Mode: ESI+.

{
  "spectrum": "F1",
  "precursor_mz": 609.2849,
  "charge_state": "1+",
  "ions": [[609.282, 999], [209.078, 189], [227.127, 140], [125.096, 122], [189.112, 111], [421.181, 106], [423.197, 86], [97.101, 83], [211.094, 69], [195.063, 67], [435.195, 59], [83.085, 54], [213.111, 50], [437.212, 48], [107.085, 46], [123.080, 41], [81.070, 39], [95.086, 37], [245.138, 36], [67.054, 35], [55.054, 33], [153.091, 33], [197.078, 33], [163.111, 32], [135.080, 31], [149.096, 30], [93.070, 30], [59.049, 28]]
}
Small ions: 163.111 C11H15O+, 149.096 C10H13O+, 135.080 C9H11O+, 125.096 C8H13O+, 123.080 C8H11O+, 107.085 C8H11+, 97.101 C7H13+, 95.086 C7H11+, 93.070 C7H9+, 83.085 C6H11+, 81.070 C6H9+, 67.054 C5H7+, 59.049 C3H7O+, 55.054 C4H7+. It comes off at 5.5 min.

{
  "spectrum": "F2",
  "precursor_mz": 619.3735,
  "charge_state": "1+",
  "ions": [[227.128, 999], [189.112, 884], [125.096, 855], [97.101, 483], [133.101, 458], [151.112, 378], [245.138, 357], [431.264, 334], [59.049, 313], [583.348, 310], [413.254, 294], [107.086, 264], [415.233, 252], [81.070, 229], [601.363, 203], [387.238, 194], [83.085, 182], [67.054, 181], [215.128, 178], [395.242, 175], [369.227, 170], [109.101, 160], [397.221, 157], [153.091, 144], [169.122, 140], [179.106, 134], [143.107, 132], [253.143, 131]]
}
Precursor loses H2O to 601.363. Small ions: 169.122 C10H17O2+, 151.112 C10H15O+, 143.107 C8H15O2+, 133.101 C10H13+, 125.096 C8H13O+, 109.101 C8H13+, 107.086 C8H11+, 97.101 C7H13+, 83.085 C6H11+, 81.070 C6H9+, 67.054 C5H7+, 59.049 C3H7O+. It comes off at 5.5 min.

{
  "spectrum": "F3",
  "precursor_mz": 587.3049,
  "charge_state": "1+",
  "ions": [[227.128, 999, "C12H19O4+"], [125.096, 688, "C8H13O+"], [189.112, 664, "C9H17O4+"], [569.292, 441], [97.101, 403, "C7H13+"], [123.080, 361, "C8H11O+"], [213.112, 326, "C11H17O4+"], [399.199, 313], [153.091, 276, "C9H13O2+"], [59.049, 261, "C3H7O+"], [397.222, 239, "C21H33O7+"], [95.085, 214, "C7H11+"], [83.085, 211, "C6H11+"], [81.070, 200, "C6H9+"], [107.085, 195, "C8H11+"], [175.096, 181, "C8H15O4+"], [109.101, 176, "C8H13+"], [111.080, 174, "C7H11O+"], [383.206, 172, "C20H31O7+"], [137.060, 166, "C8H9O2+"], [135.080, 150, "C9H11O+"], [413.216, 142, "C21H33O8+"], [99.044, 142, "C5H7O2+"], [93.070, 138, "C7H9+"], [55.055, 135, "C4H7+"], [67.054, 134, "C5H7+"], [245.137, 133, "C12H21O5+"], [109.065, 132, "C7H9O+"]]
}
Likely formula C29H46O12 ([M+H]+, ion C29H47O12+). Estimated probability 0.77. It comes off at 5.5 min.

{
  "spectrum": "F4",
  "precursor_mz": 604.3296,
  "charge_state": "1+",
  "ions": [[227.127, 999, "C12H19O4+"], [189.112, 608, "C9H17O4+"], [569.294, 581, "C29H45O11+ loss of H2O + NH3"], [125.096, 572, "C8H13O+"], [213.112, 395, "C11H17O4+"], [399.200, 374, "C20H31O8+"], [97.101, 309, "C7H13+"], [123.080, 301, "C8H11O+"], [83.085, 226, "C6H11+"], [59.049, 206, "C3H7O+"], [153.091, 200, "C9H13O2+"], [397.222, 198, "C21H33O7+"], [383.206, 188, "C20H31O7+"], [175.097, 181, "C8H15O4+"], [245.138, 170, "C12H21O5+"], [107.085, 167, "C8H11+"], [413.216, 166, "C21H33O8+"], [109.101, 153, "C8H13+"], [81.070, 152, "C6H9+"], [95.085, 151, "C7H11+"], [137.060, 136, "C8H9O2+"], [55.054, 133, "C4H7+"], [139.075, 127, "C8H11O2+"], [111.080, 126, "C7H11O+"], [67.054, 122, "C5H7+"], [141.091, 111, "C8H13O2+"], [173.117, 109, "C9H17O3+"], [387.238, 108, "C20H35O7+"]]
}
Ion formula probably C29H50NO12+. This ion alone may not settle the call. Estimated probability 0.60. It comes off at 5.5 min.

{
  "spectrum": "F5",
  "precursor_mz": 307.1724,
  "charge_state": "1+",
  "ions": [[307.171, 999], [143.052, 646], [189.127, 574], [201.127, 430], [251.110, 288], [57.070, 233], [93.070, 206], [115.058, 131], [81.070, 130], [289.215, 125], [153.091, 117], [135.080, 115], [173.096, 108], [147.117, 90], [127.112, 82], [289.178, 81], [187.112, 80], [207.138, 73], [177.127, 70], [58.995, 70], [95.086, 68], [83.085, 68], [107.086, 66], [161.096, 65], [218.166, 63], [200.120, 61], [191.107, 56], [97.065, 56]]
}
Precursor loses C4H8 to 251.110. Tentative formulas, best first: C18H27O2S+ (92% of fragment height). Under C18H27O2S+: peaks explained: 251.110 C14H19O2S+, 207.138 C13H19O2+, 201.127 C14H17O+, 191.107 C12H15O2+, 189.127 C13H17O+, 187.112 C13H15O+, 177.127 C12H17O+, 173.096 C12H13O+, 161.096 C11H13O+, 153.091 C9H13O2+, 147.117 C11H15+, 143.052 C7H11OS+, 135.080 C9H11O+, 127.112 C8H15O+, 115.058 C6H11S+, 107.086 C8H11+, 97.065 C6H9O+, 95.086 C7H11+, 93.070 C7H9+, 83.085 C6H11+, 81.070 C6H9+, 58.995 C2H3S+, 57.070 C4H9+. It comes off at 5.5 min.

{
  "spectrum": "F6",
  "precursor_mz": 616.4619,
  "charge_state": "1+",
  "ions": [[59.049, 999, "C3H7O+"], [117.091, 492, "C6H13O2+"], [175.133, 228, "C9H19O3+"], [233.175, 80, "C12H25O4+"], [89.060, 79, "C4H9O2+ (piece *COC(C)CO)"], [57.034, 71, "C3H5O+"], [133.086, 58, "C6H13O3+"], [227.127, 56, "C12H19O4+"], [125.096, 50, "C8H13O+"], [115.075, 46, "C6H11O2+"]]
}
Likely PPG (10), CC(O)COC(C)COC(C)COC(C)COC(C)COC(C)COC(C)COC(C)COC(C)COC(C)CO (C30H62O11, [M+NH4]+). Likely class: Organooxygen compounds. Estimated probability 0.79. It comes off at 5.5 min.
Possible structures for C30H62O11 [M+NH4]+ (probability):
  PPG (10), CC(O)COC(C)COC(C)COC(C)COC(C)COC(C)COC(C)COC(C)COC(C)COC(C)CO, p=0.79
  CC(O)COC(C)COC(C)COC(C)COC(C)COCC(C)OCC(C)OCC(C)OCC(C)OCC(C)O, p=0.06
  something else, p=0.15

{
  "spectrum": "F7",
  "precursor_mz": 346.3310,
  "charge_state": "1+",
  "ions": [[346.330, 999, "C20H44NO3+ (precursor)"], [91.054, 231, "C7H7+"], [254.248, 115], [58.065, 66, "C3H8N+"], [71.086, 54, "C5H11+"], [57.070, 51, "C4H9+"], [85.101, 34, "C6H13+"], [311.222, 21], [293.210, 18], [95.086, 14, "C7H11+"], [120.102, 13, "C5H14NO2+"], [109.101, 13, "C8H13+"], [102.091, 13, "C5H12NO+"], [93.070, 13, "C7H9+"], [119.085, 13, "C9H11+"], [155.106, 12, "C9H15O2+"], [81.070, 12, "C6H9+"], [107.085, 12, "C8H11+"], [92.057, 12], [69.070, 12, "C5H9+"], [265.215, 11], [127.112, 11, "C8H15O+"], [255.251, 10], [113.060, 10, "C6H9O2+"], [302.305, 10, "C18H40NO2+ loss of C2H4O"], [116.107, 10, "C6H14NO+"], [83.085, 10, "C6H11+"]]
}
Ion formula probably C20H44NO3+. This ion alone may not settle the call. Estimated probability 0.78. It comes off at 5.4 min.

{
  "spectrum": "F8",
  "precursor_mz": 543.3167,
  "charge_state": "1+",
  "ions": [[189.112, 999, "C9H17O4+"], [125.096, 998, "C8H13O+"], [83.085, 737, "C6H11+"], [97.101, 661, "C7H13+"], [175.096, 649, "C8H15O4+"], [543.318, 630, "C28H47O10+ (precursor)"], [227.127, 544, "C12H19O4+"], [111.080, 381, "C7H11O+"], [525.305, 357, "C28H45O9+ loss of H2O"], [355.211, 339, "C19H31O6+"], [213.112, 331, "C11H17O4+"], [55.055, 253, "C4H7+"], [369.227, 223, "C20H33O6+"], [129.091, 223, "C7H13O2+"], [107.085, 210, "C8H11+"], [153.091, 180, "C9H13O2+"], [157.086, 161, "C8H13O3+"], [59.049, 160, "C3H7O+"], [139.075, 154, "C8H11O2+"], [143.107, 151, "C8H15O2+"], [67.054, 124, "C5H7+"], [171.101, 122, "C9H15O3+"], [69.070, 105, "C5H9+"], [135.080, 97, "C9H11O+"], [81.070, 93, "C6H9+"], [79.054, 82, "C6H7+"], [93.070, 80, "C7H9+"], [69.034, 69, "C4H5O+"]]
}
Ion formula probably C28H47O10+. A better scan would help confirm this. Estimated probability 0.86. It comes off at 5.5 min.

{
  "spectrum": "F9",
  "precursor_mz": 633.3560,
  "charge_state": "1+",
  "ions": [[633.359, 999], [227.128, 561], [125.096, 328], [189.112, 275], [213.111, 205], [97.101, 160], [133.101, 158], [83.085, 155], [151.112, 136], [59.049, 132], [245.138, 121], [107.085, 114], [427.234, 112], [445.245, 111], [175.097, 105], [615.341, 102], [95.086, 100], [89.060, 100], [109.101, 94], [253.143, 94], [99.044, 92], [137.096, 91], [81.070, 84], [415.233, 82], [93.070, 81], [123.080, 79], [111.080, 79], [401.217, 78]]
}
Small ions: 151.112 C10H15O+, 137.096 C9H13O+, 133.101 C10H13+, 125.096 C8H13O+, 123.080 C8H11O+, 111.080 C7H11O+, 109.101 C8H13+, 107.085 C8H11+, 99.044 C5H7O2+, 97.101 C7H13+, 95.086 C7H11+, 93.070 C7H9+, 89.060 C4H9O2+, 83.085 C6H11+, 81.070 C6H9+, 59.049 C3H7O+. Tentative formulas, best first: C34H53N2O7S+ (92% of fragment height). It comes off at 5.4 min.

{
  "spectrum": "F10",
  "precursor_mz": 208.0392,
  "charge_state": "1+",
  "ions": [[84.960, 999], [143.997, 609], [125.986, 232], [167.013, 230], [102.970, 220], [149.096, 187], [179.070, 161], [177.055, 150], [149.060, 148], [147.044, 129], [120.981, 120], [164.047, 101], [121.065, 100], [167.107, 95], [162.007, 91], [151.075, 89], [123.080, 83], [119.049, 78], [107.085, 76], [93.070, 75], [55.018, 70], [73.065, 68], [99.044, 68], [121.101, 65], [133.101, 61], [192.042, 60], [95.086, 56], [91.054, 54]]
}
Likely calcium adduct ion: CaC7H10N3O2+. A better scan would help confirm this. Estimated probability 0.79. It comes off at 5.4 min.

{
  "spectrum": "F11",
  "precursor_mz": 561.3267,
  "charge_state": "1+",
  "ions": [[189.112, 999, "C9H17O4+"], [125.096, 955, "C8H13O+"], [227.128, 909, "C12H19O4+"], [83.085, 604, "C6H11+"], [97.101, 559, "C7H13+"], [175.096, 553, "C8H15O4+"], [373.222, 472, "C19H33O7+"], [213.112, 463, "C11H17O4+"], [355.211, 421, "C19H31O6+"], [525.305, 355, "C28H45O9+ loss of 2 H2O"], [111.080, 348, "C7H11O+"], [543.316, 332, "C28H47O10+ loss of H2O"], [387.237, 327, "C20H35O7+"], [401.216, 327, "C20H33O8+"], [245.138, 324, "C12H21O5+"], [369.227, 278, "C20H33O6+"], [157.086, 229, "C8H13O3+"], [55.055, 195, "C4H7+"], [129.091, 192, "C7H13O2+"], [171.101, 181, "C9H15O3+"], [107.085, 180, "C8H11+"], [415.232, 146, "C21H35O8+"], [231.122, 141, "C11H19O5+"], [143.107, 130, "C8H15O2+"], [153.091, 116, "C9H13O2+"], [139.075, 114, "C8H11O2+"], [383.206, 105, "C20H31O7+"], [67.054, 102, "C5H7+"]]
}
Ion formula probably C28H49O11+. It comes off at 5.5 min.

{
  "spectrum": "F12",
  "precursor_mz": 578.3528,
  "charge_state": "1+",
  "ions": [[227.128, 999, "C12H19O4+"], [189.112, 930, "C9H17O4+"], [125.096, 804, "C8H13O+"], [373.222, 609, "C19H33O7+"], [175.096, 540, "C8H15O4+"], [213.112, 525, "C11H17O4+"], [355.211, 508, "C19H31O6+"], [83.085, 488, "C6H11+"], [543.316, 473, "C28H47O10+ loss of H2O + NH3"], [525.305, 464, "C28H45O9+ loss of 2 H2O + NH3"], [97.101, 452, "C7H13+"], [401.216, 408, "C20H33O8+"], [387.237, 404, "C20H35O7+"], [245.138, 385, "C12H21O5+"], [369.227, 281, "C20H33O6+"], [111.080, 264, "C7H11O+"], [415.232, 207, "C21H35O8+"], [157.086, 186, "C8H13O3+"], [129.091, 168, "C7H13O2+"], [171.101, 166, "C9H15O3+"], [55.055, 154, "C4H7+"], [107.085, 152, "C8H11+"], [383.206, 145], [231.122, 144, "C11H19O5+"], [59.049, 142, "C3H7O+"], [143.107, 135, "C8H15O2+"], [153.091, 123, "C9H13O2+"], [139.075, 97, "C8H11O2+"]]
}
Ion formula probably C28H52NO11+. It comes off at 5.5 min.

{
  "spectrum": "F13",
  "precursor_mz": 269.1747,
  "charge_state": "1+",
  "ions": [[251.201, 999], [57.070, 988, "C4H9+"], [127.112, 838, "C8H15O+"], [81.070, 676, "C6H9+"], [95.086, 667, "C7H11+"], [109.101, 599, "C8H13+"], [121.101, 507, "C9H13+"], [107.085, 476, "C8H11+"], [93.070, 461, "C7H9+"], [71.086, 402, "C5H11+"], [228.232, 401], [233.190, 400], [67.054, 372, "C5H7+"], [135.117, 364, "C10H15+"], [269.174, 363, "C15H25O4+ (precursor)"], [251.164, 349, "C15H23O3+ loss of H2O"], [99.080, 347, "C6H11O+"], [69.070, 312, "C5H9+"], [149.132, 295, "C11H17+"], [123.117, 291, "C9H15+"], [97.065, 289, "C6H9O+"], [83.085, 280, "C6H11+"], [123.080, 267, "C8H11O+"], [165.127, 263, "C11H17O+"], [99.044, 258, "C5H7O2+"], [153.091, 251, "C9H13O2+"], [125.060, 243, "C7H9O2+"], [133.101, 239, "C10H13+"]]
}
Ion formula C15H25O4+; adduct and structure open. Estimated probability 0.97. It comes off at 5.5 min.

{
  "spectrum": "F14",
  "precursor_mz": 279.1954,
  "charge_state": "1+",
  "ions": [[279.195, 999, "C17H27O3+ (precursor)"], [149.023, 720], [125.060, 663, "C7H9O2+"], [81.070, 643, "C6H9+"], [95.085, 628, "C7H11+"], [109.065, 534, "C7H9O+"], [69.070, 530, "C5H9+"], [57.070, 517, "C4H9+"], [127.112, 516, "C8H15O+"], [109.101, 455, "C8H13+"], [121.101, 438, "C9H13+"], [107.086, 428, "C8H11+"], [261.185, 411, "C17H25O2+ loss of H2O"], [135.117, 405, "C10H15+"], [93.070, 405, "C7H9+"], [111.117, 359, "C8H15+"], [183.102, 340, "C10H15O3+ loss of C7H12"], [149.132, 304, "C11H17+"], [99.080, 289, "C6H11O+"], [195.102, 274, "C11H15O3+ loss of C6H12"], [237.148, 273, "C14H21O3+ loss of C3H6"], [67.054, 271, "C5H7+"], [71.086, 261, "C5H11+"], [165.091, 250, "C10H13O2+"], [119.086, 248, "C9H11+"], [133.101, 248, "C10H13+"], [111.080, 244, "C7H11O+"], [155.107, 210, "C9H15O2+"]]
}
Likely formula C17H26O3 ([M+H]+, ion C17H27O3+). Estimated probability 0.76. It comes off at 5.4 min.

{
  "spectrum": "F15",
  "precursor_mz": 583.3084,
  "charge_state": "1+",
  "ions": [[583.308, 999, "C28H48NaO11+ (precursor)"], [395.203, 129, "C19H32NaO7+"], [409.219, 80, "C20H34NaO7+"], [211.094, 73, "C9H16NaO4+"], [423.198, 62, "C20H32NaO8+"], [227.128, 57, "C12H19O4+"], [125.096, 52, "C8H13O+"], [197.078, 45, "C8H14NaO4+"], [189.112, 38, "C9H17O4+"], [97.101, 36, "C7H13+"], [183.099, 34, "C8H16NaO3+"], [213.112, 31, "C11H17O4+"], [83.085, 31, "C6H11+"], [123.042, 29, "C5H8NaO2+"], [437.214, 26, "C21H34NaO8+"], [175.097, 17, "C8H15O4+"], [111.080, 16, "C7H11O+"], [396.207, 15], [107.086, 15, "C8H11+"], [249.110, 14, "C12H18NaO4+"], [55.055, 13, "C4H7+"], [169.084, 13, "C7H14NaO3+"], [373.222, 11, "C19H33O7+"], [410.222, 9], [67.054, 9, "C5H7+"], [81.070, 9, "C6H9+"], [245.137, 9, "C12H21O5+"], [387.237, 9, "C20H35O7+"]]
}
Ion formula probably C28H48NaO11+. It comes off at 5.5 min.

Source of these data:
Source given for the study: built environment
MS platform: Q Exactive
This injection: material: metal surface swab; setting: teaching building; surface location: floor_addIfOfficeOrLab; extract: 50% ethanol; method: C18 positive ESI Q Exactive Plus
Data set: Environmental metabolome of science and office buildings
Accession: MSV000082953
